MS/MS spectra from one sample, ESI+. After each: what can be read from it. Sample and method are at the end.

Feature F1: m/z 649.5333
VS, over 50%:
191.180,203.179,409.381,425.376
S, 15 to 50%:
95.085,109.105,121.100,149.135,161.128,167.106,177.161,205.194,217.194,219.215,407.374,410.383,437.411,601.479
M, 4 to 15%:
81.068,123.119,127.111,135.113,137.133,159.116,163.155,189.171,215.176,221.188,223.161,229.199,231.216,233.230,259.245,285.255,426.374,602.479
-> Low-mass fragments fit 137.133 C10H17+. Formula: undetermined. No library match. RT = 19.6 min

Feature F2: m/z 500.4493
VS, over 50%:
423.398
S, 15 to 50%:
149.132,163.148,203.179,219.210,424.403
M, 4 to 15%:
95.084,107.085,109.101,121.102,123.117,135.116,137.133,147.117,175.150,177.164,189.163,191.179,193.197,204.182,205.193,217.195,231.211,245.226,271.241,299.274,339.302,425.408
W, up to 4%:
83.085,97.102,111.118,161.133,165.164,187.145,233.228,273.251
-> Likely formula C33H54O2 ([M+NH4]+, ion C33H58NO2+). This scan alone may not settle the call. RT = 19.6 min.
Fragment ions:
95.084 C7H11+
107.085 C8H11+
109.101 C8H13+
137.133 C10H17+
147.117 C11H15+
177.164 C13H21+
189.163 C14H21+
193.197 C14H25+
205.193 C15H25+
217.195 C16H25+
219.210 C16H27+
231.211 C17H27+
245.226 C18H29+
271.241 C20H31+
299.274 C22H35+
339.302 C25H39+
423.398 C31H51+ (C2H7NO2 lost)

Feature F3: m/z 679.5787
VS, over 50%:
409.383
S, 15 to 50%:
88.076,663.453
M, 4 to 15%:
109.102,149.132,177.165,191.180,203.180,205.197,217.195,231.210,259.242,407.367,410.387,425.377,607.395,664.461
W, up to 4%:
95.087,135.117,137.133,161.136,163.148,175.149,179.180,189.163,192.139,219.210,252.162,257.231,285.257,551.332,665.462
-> Low-mass fragments fit 109.102 C8H13+, 88.076 C4H10NO+. Formula: undetermined. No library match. RT = 19.7 min

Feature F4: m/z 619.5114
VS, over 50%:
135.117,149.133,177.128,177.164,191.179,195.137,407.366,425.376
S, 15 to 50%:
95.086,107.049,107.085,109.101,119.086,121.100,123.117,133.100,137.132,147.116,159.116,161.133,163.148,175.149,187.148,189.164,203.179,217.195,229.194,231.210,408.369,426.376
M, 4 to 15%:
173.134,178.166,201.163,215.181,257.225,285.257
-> Ranked ion formulas (unconfirmed): C42H67O3+, score 0.18. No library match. RT = 19.9 min

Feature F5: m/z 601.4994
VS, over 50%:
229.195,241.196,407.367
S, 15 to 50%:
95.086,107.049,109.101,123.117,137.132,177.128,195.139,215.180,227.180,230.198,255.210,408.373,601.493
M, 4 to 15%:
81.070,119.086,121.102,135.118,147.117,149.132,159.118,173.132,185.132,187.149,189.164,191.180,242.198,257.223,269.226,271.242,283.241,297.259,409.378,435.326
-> Ranked ion formulas (unconfirmed): C42H65O2+, score 0.28. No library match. RT = 19.8 min

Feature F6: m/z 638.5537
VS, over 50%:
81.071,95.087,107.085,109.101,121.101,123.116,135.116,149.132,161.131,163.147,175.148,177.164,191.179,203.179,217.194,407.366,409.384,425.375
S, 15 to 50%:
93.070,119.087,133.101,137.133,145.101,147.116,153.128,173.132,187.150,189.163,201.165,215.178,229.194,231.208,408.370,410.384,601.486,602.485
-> Low-mass fragments fit 95.087 C7H11+, 93.070 C7H9+, 81.071 C6H9+. Ranked ion formulas (unconfirmed): C42H72NO3+, score 0.13. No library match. RT = 19.6 min

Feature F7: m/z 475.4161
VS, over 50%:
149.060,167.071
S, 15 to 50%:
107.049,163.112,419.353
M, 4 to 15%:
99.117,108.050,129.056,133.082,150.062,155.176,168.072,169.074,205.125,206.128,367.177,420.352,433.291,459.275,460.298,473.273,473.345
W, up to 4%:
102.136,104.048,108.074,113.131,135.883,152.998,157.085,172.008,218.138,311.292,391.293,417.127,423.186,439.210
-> [M+H]+ of C31H54O3; a weak lead is octadecyl 3-(3-tert-butyl-4-hydroxyphenyl)propanoate, CCCCCCCCCCCCCCCCCCOC(=O)CCc1ccc(O)c(C(C)(C)C)c1 or something close to it. RT = 20.0 min.
Fragment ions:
99.117 C7H15+
107.049 C7H7O+
129.056 C6H9O3+
149.060 C9H9O2+
163.112 C11H15O+
167.071 C9H11O3+
419.353 C27H47O3+ (C4H8 lost)
Ranked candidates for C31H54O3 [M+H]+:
octadecyl 3-(3-tert-butyl-4-hydroxyphenyl)propanoate, CCCCCCCCCCCCCCCCCCOC(=O)CCc1ccc(O)c(C(C)(C)C)c1 53%
tetradecyl 3-(3,5-ditert-butyl-4-hydroxyphenyl)propanoate, CCCCCCCCCCCCCCOC(=O)CCc1cc(C(C)(C)C)c(O)c(C(C)(C)C)c1 6%
octadecan-2-yl 3-(3-tert-butyl-4-hydroxyphenyl)propanoate, CCCCCCCCCCCCCCCCC(C)OC(=O)CCc1ccc(O)c(C(C)(C)C)c1 4%
octadecyl 3-(2-tert-butyl-4-hydroxyphenyl)propanoate, CCCCCCCCCCCCCCCCCCOC(=O)CCc1ccc(O)cc1C(C)(C)C 4%
other 33%

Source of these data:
Source: Euphorbia platyclada
MS platform: Maxis II q-TOF
Preparation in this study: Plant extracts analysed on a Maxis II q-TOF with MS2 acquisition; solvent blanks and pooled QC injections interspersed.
Material: stem
Title: Various plant parts
